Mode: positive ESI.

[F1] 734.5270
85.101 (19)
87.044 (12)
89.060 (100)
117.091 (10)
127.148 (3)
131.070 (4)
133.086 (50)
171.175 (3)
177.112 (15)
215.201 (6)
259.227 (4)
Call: [M+NH4]+ of C35H72O14; a weak lead is CCCCCCCCCOCCOCCOCCOCCOCCOCCOCCOCCOCCOCCOCCOCCOCCO or something close to it. Class: Organooxygen compounds. Observed at 9.9 min.
Peak formulas, by exact mass: 215.201: C13H27O2+ | 177.112: C8H17O4+ | 117.091: C6H13O2+ | 89.060: C4H9O2+ | 87.044: C4H7O2+ | 85.101: C6H13+
Structure candidates for C35H72O14 [M+NH4]+, most likely first: CCCCCCCCCOCCOCCOCCOCCOCCOCCOCCOCCOCCOCCOCCOCCOCCO (0.40) | other (0.60)

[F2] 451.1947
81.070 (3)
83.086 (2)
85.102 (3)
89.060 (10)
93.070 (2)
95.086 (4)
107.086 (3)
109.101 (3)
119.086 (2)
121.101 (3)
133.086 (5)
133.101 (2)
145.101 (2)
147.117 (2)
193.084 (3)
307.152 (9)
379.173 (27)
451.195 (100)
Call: Likely Ebecryl 53, C=CC(=O)OCCCOCC(COCCCOC(=O)C=C)OCCCOC(=O)C=C or a close isomer (C21H32O9, [M+Na]+). Observed at 10.0 min.
Peak formulas, by exact mass: 451.195: precursor | 379.173: C18H28NaO7+ | 307.152: C15H24NaO5+ | 193.084: C9H14NaO3+ | 147.117: C11H15+ | 145.101: C11H13+ | 121.101: C9H13+ | 119.086: C9H11+ | 109.101: C8H13+ | 107.086: C8H11+ | 95.086: C7H11+ | 93.070: C7H9+ | 89.060: C4H9O2+ | 85.102: C6H13+ | 83.086: C6H11+ | 81.070: C6H9+
Structure candidates for C21H32O9 [M+Na]+, most likely first: Ebecryl 53, C=CC(=O)OCCCOCC(COCCCOC(=O)C=C)OCCCOC(=O)C=C (0.49) | C=CC(=O)OC(C)COCC(COCC(C)OC(=O)C=C)OCC(C)OC(=O)C=C (0.04) | other (0.47)

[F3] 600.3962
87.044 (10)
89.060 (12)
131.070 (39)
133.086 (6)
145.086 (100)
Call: C28H58NO12+; most likely C28H54O12 as [M+NH4]+. No structure assigned. Observed at 10.0 min.
Peak formulas, by exact mass: 145.086: C7H13O3+ | 131.070: C6H11O3+ | 89.060: C4H9O2+ | 87.044: C4H7O2+

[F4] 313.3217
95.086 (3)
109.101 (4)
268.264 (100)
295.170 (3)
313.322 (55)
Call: Likely N-[3-(dimethylamino)propyl]tetradecanamide, CCCCCCCCCCCCCC(=O)NCCCN(C)C or a close isomer (C19H40N2O, [M+H]+). Class: Fatty Acyls. Observed at 10.1 min.
Peak formulas, by exact mass: 313.322: precursor | 268.264: C17H34NO+
Structure candidates for C19H40N2O [M+H]+, most likely first: N-[3-(dimethylamino)propyl]tetradecanamide, CCCCCCCCCCCCCC(=O)NCCCN(C)C (0.79) | other (0.21)

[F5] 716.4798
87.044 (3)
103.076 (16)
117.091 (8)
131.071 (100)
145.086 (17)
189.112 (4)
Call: C34H70NO14+; most likely C34H66O14 as [M+NH4]+. No structure assigned. Observed at 10.1 min.
Peak formulas, by exact mass: 189.112: C9H17O4+ | 145.086: C7H13O3+ | 131.071: C6H11O3+ | 117.091: C6H13O2+ | 103.076: C5H11O2+

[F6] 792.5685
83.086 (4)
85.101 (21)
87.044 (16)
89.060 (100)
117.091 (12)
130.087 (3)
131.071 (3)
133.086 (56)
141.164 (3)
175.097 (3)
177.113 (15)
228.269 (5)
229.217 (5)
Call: [M+NH4]+ of C38H78O15; a weak lead is CCCCCCCCCCOCCOCCOCCOCCOCCOCCOCCOCCOCCOCCOCCOCCOCCOCCO or something close to it. Class: Organooxygen compounds. Observed at 10.2 min.
Peak formulas, by exact mass: 229.217: C14H29O2+ | 228.269: C15H34N+ | 177.113: C8H17O4+ | 117.091: C6H13O2+ | 89.060: C4H9O2+ | 87.044: C4H7O2+ | 85.101: C6H13+
Structure candidates for C38H78O15 [M+NH4]+, most likely first: CCCCCCCCCCOCCOCCOCCOCCOCCOCCOCCOCCOCCOCCOCCOCCOCCOCCO (0.69) | other (0.31)

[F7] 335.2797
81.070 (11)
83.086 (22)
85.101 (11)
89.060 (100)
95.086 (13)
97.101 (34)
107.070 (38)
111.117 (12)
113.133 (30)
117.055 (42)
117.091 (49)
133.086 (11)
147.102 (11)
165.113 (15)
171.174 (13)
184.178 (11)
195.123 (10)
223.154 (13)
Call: C18H39O5+; most likely C18H38O5 as [M+H]+. No structure assigned. Observed at 10.3 min.
Peak formulas, by exact mass: 223.154: C10H23O5+ | 195.123: C8H19O5+ | 171.174: C11H23O+ | 165.113: C7H17O4+ | 147.102: C7H15O3+ | 117.091: C6H13O2+ | 117.055: C5H9O3+ | 113.133: C8H17+ | 111.117: C8H15+ | 107.070: C4H11O3+ | 97.101: C7H13+ | 95.086: C7H11+ | 85.101: C6H13+ | 83.086: C6H11+ | 81.070: C6H9+

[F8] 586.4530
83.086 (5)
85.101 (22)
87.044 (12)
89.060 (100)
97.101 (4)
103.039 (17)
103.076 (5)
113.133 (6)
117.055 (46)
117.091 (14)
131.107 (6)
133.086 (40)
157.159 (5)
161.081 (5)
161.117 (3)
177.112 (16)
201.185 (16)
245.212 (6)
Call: [M+NH4]+ of C29H60O10; a weak lead is CCCCCCCCOCCOCCOCCOCCOCCOCCOCCOCCOCCOC(C)C or something close to it. Observed at 10.3 min.
Peak formulas, by exact mass: 245.212: C14H29O3+ | 201.185: C12H25O2+ | 177.112: C8H17O4+ | 161.081: C7H13O4+ | 157.159: C10H21O+ | 131.107: C7H15O2+ | 117.091: C6H13O2+ | 117.055: C5H9O3+ | 113.133: C8H17+ | 103.076: C5H11O2+ | 103.039: C4H7O3+ | 89.060: C4H9O2+ | 87.044: C4H7O2+ | 85.101: C6H13+ | 83.086: C6H11+
Structure candidates for C29H60O10 [M+NH4]+, most likely first: CCCCCCCCOCCOCCOCCOCCOCCOCCOCCOCCOCCOC(C)C (0.11) | other (0.89)

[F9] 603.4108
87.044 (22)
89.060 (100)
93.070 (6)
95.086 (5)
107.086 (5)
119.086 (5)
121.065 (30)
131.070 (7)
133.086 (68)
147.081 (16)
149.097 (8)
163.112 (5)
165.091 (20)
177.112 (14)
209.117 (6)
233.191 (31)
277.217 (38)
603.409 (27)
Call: [M+H]+ of C32H58O10; best candidate, uncertain: Igepal CA, CC(C)(C)CC(C)(C)c1ccc(OCCOCCOCCOCCOCCOCCOCCOCCOCCO)cc1. Class: Benzene and substituted derivatives. Observed at 10.4 min.
Peak formulas, by exact mass: 603.409: precursor | 277.217: C18H29O2+ | 233.191: C16H25O+ | 209.117: C12H17O3+ | 177.112: C8H17O4+ | 165.091: C10H13O2+ | 163.112: C11H15O+ | 149.097: C10H13O+ | 147.081: C10H11O+ | 131.070: C6H11O3+ | 121.065: C8H9O+ | 119.086: C9H11+ | 107.086: C8H11+ | 95.086: C7H11+ | 93.070: C7H9+ | 89.060: C4H9O2+ | 87.044: C4H7O2+
Structure candidates for C32H58O10 [M+H]+, most likely first: Igepal CA, CC(C)(C)CC(C)(C)c1ccc(OCCOCCOCCOCCOCCOCCOCCOCCOCCO)cc1 (0.56) | other (0.44)

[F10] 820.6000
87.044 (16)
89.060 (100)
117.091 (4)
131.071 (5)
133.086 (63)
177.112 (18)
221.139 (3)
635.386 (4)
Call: Tentative composition C40H86NO15+. This spectrum alone may not be enough to confirm it. Observed at 10.5 min.
Peak formulas, by exact mass: 177.112: C8H17O4+ | 131.071: C6H11O3+ | 89.060: C4H9O2+ | 87.044: C4H7O2+
Structure candidates for C40H82O15 [M+NH4]+, most likely first: CCCCCCCCCCCCOCCOCCOCCOCCOCCOCCOCCOCCOCCOCCOCCOCCOCCOCCO (0.30) | other (0.70)

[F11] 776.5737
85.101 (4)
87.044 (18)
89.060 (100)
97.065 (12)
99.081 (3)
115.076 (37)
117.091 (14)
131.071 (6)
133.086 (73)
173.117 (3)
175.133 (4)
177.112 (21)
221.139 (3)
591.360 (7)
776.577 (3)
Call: Tentative composition C38H82NO14+. Class: Organooxygen compounds. Observed at 10.5 min.
Peak formulas, by exact mass: 776.577: precursor | 591.360: C26H55O14+ | 177.112: C8H17O4+ | 131.071: C6H11O3+ | 117.091: C6H13O2+ | 115.076: C6H11O2+ | 97.065: C6H9O+ | 89.060: C4H9O2+ | 87.044: C4H7O2+ | 85.101: C6H13+
Structure candidates for C38H78O14 [M+NH4]+, most likely first: CCCCCCCCCCCCOCCOCCOCCOCCOCCOCCOCCOCCOCCOCCOCCOCCOCCO (0.42) | other (0.58)

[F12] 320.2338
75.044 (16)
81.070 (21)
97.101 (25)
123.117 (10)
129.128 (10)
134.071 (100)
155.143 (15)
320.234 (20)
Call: C18H30N3O2+; most likely C18H29N3O2 as [M+H]+. No structure assigned. Observed at 10.5 min.
Peak formulas, by exact mass: 320.234: precursor | 155.143: C10H19O+ | 134.071: C7H8N3+ | 129.128: C8H17O+ | 123.117: C9H15+ | 97.101: C7H13+ | 81.070: C6H9+ | 75.044: C3H7O2+

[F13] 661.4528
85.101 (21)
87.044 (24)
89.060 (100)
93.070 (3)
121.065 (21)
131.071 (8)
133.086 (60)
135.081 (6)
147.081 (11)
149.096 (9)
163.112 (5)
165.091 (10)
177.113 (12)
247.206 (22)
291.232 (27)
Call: [M+H]+ of C35H64O11; a weak lead is CCCCCCCCCc1ccc(OCCOCCOCCOCCOCCOCCOCCOCCOCCOCCO)cc1 or something close to it. Class: Phenol ethers. Observed at 10.6 min.
Peak formulas, by exact mass: 291.232: C19H31O2+ | 247.206: C17H27O+ | 177.113: C8H17O4+ | 165.091: C10H13O2+ | 163.112: C11H15O+ | 149.096: C10H13O+ | 147.081: C10H11O+ | 135.081: C9H11O+ | 131.071: C6H11O3+ | 121.065: C8H9O+ | 89.060: C4H9O2+ | 87.044: C4H7O2+ | 85.101: C6H13+
Structure candidates for C35H64O11 [M+H]+, most likely first: CCCCCCCCCc1ccc(OCCOCCOCCOCCOCCOCCOCCOCCOCCOCCO)cc1 (0.28) | CC(C)C(C)CC(C)(C)c1ccc(OCCOCCOCCOCCOCCOCCOCCOCCOCCOCCO)cc1 (0.07) | CCCCCCC(C)(C)c1ccc(OCCOCCOCCOCCOCCOCCOCCOCCOCCOCCO)cc1 (0.03) | CCC(C)CCC(CC)c1ccc(OCCOCCOCCOCCOCCOCCOCCOCCOCCOCCO)cc1 (0.03) | CC(C)CCCCCCc1ccc(OCCOCCOCCOCCOCCOCCOCCOCCOCCOCCO)cc1 (0.03) | other (0.56)

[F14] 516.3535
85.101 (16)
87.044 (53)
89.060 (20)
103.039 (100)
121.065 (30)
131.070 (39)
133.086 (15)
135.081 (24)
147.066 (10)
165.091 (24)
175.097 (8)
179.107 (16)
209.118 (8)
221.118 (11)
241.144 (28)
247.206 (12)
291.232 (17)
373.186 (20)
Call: [M+NH4]+ of C27H46O8; a weak lead is CCCCCCCCCc1ccc(OCCOCCOCCOCCOCCOCC(=O)O)cc1 or something close to it. Observed at 10.6 min.
Peak formulas, by exact mass: 373.186: C18H29O8+ | 291.232: C19H31O2+ | 247.206: C17H27O+ | 241.144: C13H21O4+ | 221.118: C13H17O3+ | 209.118: C12H17O3+ | 179.107: C11H15O2+ | 175.097: C8H15O4+ | 165.091: C10H13O2+ | 147.066: C6H11O4+ | 135.081: C9H11O+ | 131.070: C6H11O3+ | 121.065: C8H9O+ | 103.039: C4H7O3+ | 87.044: C4H7O2+ | 85.101: C6H13+
Structure candidates for C27H46O8 [M+NH4]+, most likely first: CCCCCCCCCc1ccc(OCCOCCOCCOCCOCCOCC(=O)O)cc1 (0.42) | CCC(C)CCC(CC)c1ccc(OCCOCCOCCOCCOCCOCC(=O)O)cc1 (0.08) | other (0.50)

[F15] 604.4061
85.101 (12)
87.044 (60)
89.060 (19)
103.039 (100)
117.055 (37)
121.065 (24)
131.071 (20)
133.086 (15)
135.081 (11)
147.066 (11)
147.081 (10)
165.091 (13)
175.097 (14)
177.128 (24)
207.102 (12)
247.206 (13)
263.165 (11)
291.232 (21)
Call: [M+NH4]+ of C31H54O10; a weak lead is CCCCCCCCCc1ccc(OCCOCCOCCOCCOCCOCCOCCOCC(=O)O)cc1 or something close to it. Class: Phenol ethers. Observed at 10.7 min.
Peak formulas, by exact mass: 291.232: C19H31O2+ | 263.165: C16H23O3+ | 247.206: C17H27O+ | 207.102: C12H15O3+ | 177.128: C12H17O+ | 175.097: C8H15O4+ | 165.091: C10H13O2+ | 147.081: C10H11O+ | 147.066: C6H11O4+ | 135.081: C9H11O+ | 131.071: C6H11O3+ | 121.065: C8H9O+ | 117.055: C5H9O3+ | 103.039: C4H7O3+ | 89.060: C4H9O2+ | 87.044: C4H7O2+ | 85.101: C6H13+
Structure candidates for C31H54O10 [M+NH4]+, most likely first: CCCCCCCCCc1ccc(OCCOCCOCCOCCOCCOCCOCCOCC(=O)O)cc1 (0.39) | CCC(C)CCC(CC)c1ccc(OCCOCCOCCOCCOCCOCCOCCOCC(=O)O)cc1 (0.05) | CCCCCCC(C)(C)c1ccc(OCCOCCOCCOCCOCCOCCOCCOCC(=O)O)cc1 (in silico) (0.03) | other (0.53)

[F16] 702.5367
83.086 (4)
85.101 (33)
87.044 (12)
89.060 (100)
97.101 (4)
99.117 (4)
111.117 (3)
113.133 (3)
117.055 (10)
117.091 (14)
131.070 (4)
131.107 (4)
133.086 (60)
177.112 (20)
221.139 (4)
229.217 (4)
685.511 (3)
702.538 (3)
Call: [M+NH4]+ of C35H72O12; a weak lead is CCCCCCCCCCCCCOCCOCCOCCOCCOCCOCCOCCOCCOCCOCCOCCO or something close to it. Class: Organooxygen compounds. Observed at 10.8 min.
Peak formulas, by exact mass: 702.538: precursor | 177.112: C8H17O4+ | 131.107: C7H15O2+ | 131.070: C6H11O3+ | 117.091: C6H13O2+ | 117.055: C5H9O3+ | 99.117: C7H15+ | 89.060: C4H9O2+ | 87.044: C4H7O2+ | 85.101: C6H13+ | 83.086: C6H11+
Structure candidates for C35H72O12 [M+NH4]+, most likely first: CCCCCCCCCCCCCOCCOCCOCCOCCOCCOCCOCCOCCOCCOCCOCCO (0.46) | CC(C)CCCCCCCCCCOCCOCCOCCOCCOCCOCCOCCOCCOCCOCCOCCO (0.04) | other (0.50)

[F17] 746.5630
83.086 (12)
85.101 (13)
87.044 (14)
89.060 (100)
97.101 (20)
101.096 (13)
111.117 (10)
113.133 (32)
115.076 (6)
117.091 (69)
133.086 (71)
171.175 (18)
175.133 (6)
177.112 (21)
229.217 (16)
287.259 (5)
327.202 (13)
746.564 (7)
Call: C37H80NO13+; most likely C37H76O13 as [M+NH4]+. No structure assigned. Observed at 10.9 min.
Peak formulas, by exact mass: 746.564: precursor | 327.202: C14H31O8+ | 287.259: C17H35O3+ | 229.217: C14H29O2+ | 177.112: C8H17O4+ | 175.133: C9H19O3+ | 171.175: C11H23O+ | 117.091: C6H13O2+ | 115.076: C6H11O2+ | 113.133: C8H17+ | 111.117: C8H15+ | 101.096: C6H13O+ | 97.101: C7H13+ | 89.060: C4H9O2+ | 87.044: C4H7O2+ | 85.101: C6H13+ | 83.086: C6H11+
Structure candidates for C37H76O13 [M+NH4]+, most likely first: CCCCCCCCCCCCCOCCOCCOCCOCCOCCOCCOCCOCCOCCOCCOCCOCCO (0.37) | CC(C)CCCCCCCCCCOCCOCCOCCOCCOCCOCCOCCOCCOCCOCCOCCOCCO (0.04) | other (0.59)

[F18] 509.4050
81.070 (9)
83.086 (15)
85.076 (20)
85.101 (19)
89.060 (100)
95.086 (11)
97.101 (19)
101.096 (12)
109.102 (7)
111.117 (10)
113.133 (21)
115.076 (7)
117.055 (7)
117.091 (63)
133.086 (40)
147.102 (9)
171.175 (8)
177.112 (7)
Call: C27H57O8+; most likely C27H56O8 as [M+H]+. No structure assigned. Class: Organooxygen compounds. A better scan would help confirm this. Observed at 11.0 min.
Peak formulas, by exact mass: 171.175: C11H23O+ | 147.102: C7H15O3+ | 117.091: C6H13O2+ | 117.055: C5H9O3+ | 115.076: C6H11O2+ | 113.133: C8H17+ | 111.117: C8H15+ | 109.102: C8H13+ | 101.096: C6H13O+ | 97.101: C7H13+ | 95.086: C7H11+ | 85.101: C6H13+ | 83.086: C6H11+ | 81.070: C6H9+
Structure candidates for C27H56O8 [M+H]+, most likely first: CCCCCCCCCCCCCOCCOCCOCCOCCOCCOCCOCCO (0.10) | CC(C)CCCCCCCCCCOCCOCCOCCOCCOCCOCCOCCO (0.08) | other (0.82)

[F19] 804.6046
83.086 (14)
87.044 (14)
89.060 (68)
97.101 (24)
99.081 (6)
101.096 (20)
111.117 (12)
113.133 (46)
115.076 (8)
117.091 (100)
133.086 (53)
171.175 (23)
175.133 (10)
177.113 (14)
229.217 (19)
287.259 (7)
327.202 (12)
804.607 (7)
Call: C40H86NO14+; most likely C40H82O14 as [M+NH4]+. No structure assigned. Class: Organooxygen compounds. Observed at 11.0 min.
Peak formulas, by exact mass: 804.607: precursor | 327.202: C14H31O8+ | 287.259: C17H35O3+ | 229.217: C14H29O2+ | 177.113: C8H17O4+ | 175.133: C9H19O3+ | 171.175: C11H23O+ | 117.091: C6H13O2+ | 115.076: C6H11O2+ | 113.133: C8H17+ | 111.117: C8H15+ | 101.096: C6H13O+ | 99.081: C6H11O+ | 97.101: C7H13+ | 89.060: C4H9O2+ | 87.044: C4H7O2+ | 83.086: C6H11+
Structure candidates for C40H82O14 [M+NH4]+, most likely first: CCCCCCCCOCC(C)OCC(C)OCC(C)OCC(C)OCC(C)OCC(C)OCCOCCOCCOCCOCCOCCOCCO (in silico) (0.21) | other (0.79)

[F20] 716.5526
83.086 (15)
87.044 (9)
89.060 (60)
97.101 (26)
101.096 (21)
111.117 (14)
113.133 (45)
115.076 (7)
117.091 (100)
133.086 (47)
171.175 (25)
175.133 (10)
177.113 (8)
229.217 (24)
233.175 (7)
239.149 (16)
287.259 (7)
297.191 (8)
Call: C36H78NO12+; most likely C36H74O12 as [M+NH4]+. No structure assigned. Observed at 11.1 min.
Peak formulas, by exact mass: 297.191: C13H29O7+ | 287.259: C17H35O3+ | 239.149: C10H23O6+ | 233.175: C12H25O4+ | 229.217: C14H29O2+ | 177.113: C8H17O4+ | 175.133: C9H19O3+ | 171.175: C11H23O+ | 117.091: C6H13O2+ | 115.076: C6H11O2+ | 113.133: C8H17+ | 111.117: C8H15+ | 101.096: C6H13O+ | 97.101: C7H13+ | 89.060: C4H9O2+ | 87.044: C4H7O2+ | 83.086: C6H11+
Structure candidates for C36H74O12 [M+NH4]+, most likely first: CCCCCCCCOCC(C)OCC(C)OCC(C)OCC(C)OCC(C)OCC(C)OCCOCCOCCOCCOCCO (in silico) (0.19) | other (0.81)

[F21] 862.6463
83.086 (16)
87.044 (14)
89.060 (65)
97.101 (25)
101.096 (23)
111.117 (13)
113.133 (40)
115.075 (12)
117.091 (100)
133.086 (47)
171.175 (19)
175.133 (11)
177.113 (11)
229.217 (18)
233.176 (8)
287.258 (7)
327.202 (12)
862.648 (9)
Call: By mass alone: 171.175 C11H23O+, 117.091 C6H13O2+, 115.075 C6H11O2+, 113.133 C8H17+, 111.117 C8H15+, 101.096 C6H13O+, 97.101 C7H13+, 89.060 C4H9O2+, 87.044 C4H7O2+, 83.086 C6H11+. Often a marker: 89.060 (polyethylene glycol unit); isomers are possible. Observed at 11.2 min.

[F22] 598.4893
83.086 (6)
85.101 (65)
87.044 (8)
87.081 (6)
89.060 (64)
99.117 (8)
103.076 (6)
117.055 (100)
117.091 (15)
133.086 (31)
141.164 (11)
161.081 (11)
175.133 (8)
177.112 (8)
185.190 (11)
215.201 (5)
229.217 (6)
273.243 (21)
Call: [M+NH4]+ of C31H64O9; a weak lead is CCCCCCCCCCCCCCCOCCOCCOCCOCCOCCOCCOCCOCCO or something close to it. Class: Organooxygen compounds. Observed at 11.2 min.
Peak formulas, by exact mass: 273.243: C16H33O3+ | 229.217: C14H29O2+ | 215.201: C13H27O2+ | 185.190: C12H25O+ | 175.133: C9H19O3+ | 161.081: C7H13O4+ | 141.164: C10H21+ | 117.091: C6H13O2+ | 117.055: C5H9O3+ | 103.076: C5H11O2+ | 99.117: C7H15+ | 87.081: C5H11O+ | 87.044: C4H7O2+ | 85.101: C6H13+ | 83.086: C6H11+

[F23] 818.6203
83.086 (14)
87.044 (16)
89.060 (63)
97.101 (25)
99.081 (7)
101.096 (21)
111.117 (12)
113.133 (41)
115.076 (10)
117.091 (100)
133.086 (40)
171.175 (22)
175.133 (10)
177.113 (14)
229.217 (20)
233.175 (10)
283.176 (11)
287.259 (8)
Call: C41H88NO14+; most likely C41H84O14 as [M+NH4]+. No structure assigned. Class: Organooxygen compounds. Observed at 11.2 min.
Peak formulas, by exact mass: 287.259: C17H35O3+ | 283.176: C12H27O7+ | 233.175: C12H25O4+ | 229.217: C14H29O2+ | 177.113: C8H17O4+ | 175.133: C9H19O3+ | 171.175: C11H23O+ | 117.091: C6H13O2+ | 115.076: C6H11O2+ | 113.133: C8H17+ | 111.117: C8H15+ | 101.096: C6H13O+ | 99.081: C6H11O+ | 97.101: C7H13+ | 89.060: C4H9O2+ | 87.044: C4H7O2+ | 83.086: C6H11+
Structure candidates for C41H84O14 [M+NH4]+, most likely first: CCCCCCCCOCC(C)OCC(C)OCC(C)OCC(C)OCC(C)OCC(C)OCC(C)OCCOCCOCCOCCOCCOCCO (in silico) (0.21) | other (0.79)

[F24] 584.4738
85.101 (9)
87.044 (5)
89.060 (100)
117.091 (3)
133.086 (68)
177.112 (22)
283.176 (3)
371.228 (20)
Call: [M+NH4]+ of C30H62O9; a weak lead is CCCCCCCCCCCCCCOCCOCCOCCOCCOCCOCCOCCOCCO or something close to it. Class: Organooxygen compounds. Observed at 11.2 min.
Peak formulas, by exact mass: 371.228: C16H35O9+ | 177.112: C8H17O4+ | 89.060: C4H9O2+ | 87.044: C4H7O2+ | 85.101: C6H13+
Structure candidates for C30H62O9 [M+NH4]+, most likely first: CCCCCCCCCCCCCCOCCOCCOCCOCCOCCOCCOCCOCCO (0.36) | other (0.64)

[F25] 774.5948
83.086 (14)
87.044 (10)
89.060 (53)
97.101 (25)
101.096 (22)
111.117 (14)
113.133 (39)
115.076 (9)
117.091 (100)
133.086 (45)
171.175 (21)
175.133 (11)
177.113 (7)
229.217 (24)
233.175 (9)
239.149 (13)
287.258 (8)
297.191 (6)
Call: [M+NH4]+ of C39H80O13; a weak lead is CCCCCCCCCCCCCCCOCCOCCOCCOCCOCCOCCOCCOCCOCCOCCOCCOCCO or something close to it. Class: Organooxygen compounds. Observed at 11.2 min.
Peak formulas, by exact mass: 297.191: C13H29O7+ | 287.258: C17H35O3+ | 239.149: C10H23O6+ | 233.175: C12H25O4+ | 229.217: C14H29O2+ | 177.113: C8H17O4+ | 175.133: C9H19O3+ | 171.175: C11H23O+ | 117.091: C6H13O2+ | 115.076: C6H11O2+ | 113.133: C8H17+ | 111.117: C8H15+ | 101.096: C6H13O+ | 97.101: C7H13+ | 89.060: C4H9O2+ | 87.044: C4H7O2+ | 83.086: C6H11+

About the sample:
Source given for the study: environmental samples
Acquired on: Q Exactive
Preparation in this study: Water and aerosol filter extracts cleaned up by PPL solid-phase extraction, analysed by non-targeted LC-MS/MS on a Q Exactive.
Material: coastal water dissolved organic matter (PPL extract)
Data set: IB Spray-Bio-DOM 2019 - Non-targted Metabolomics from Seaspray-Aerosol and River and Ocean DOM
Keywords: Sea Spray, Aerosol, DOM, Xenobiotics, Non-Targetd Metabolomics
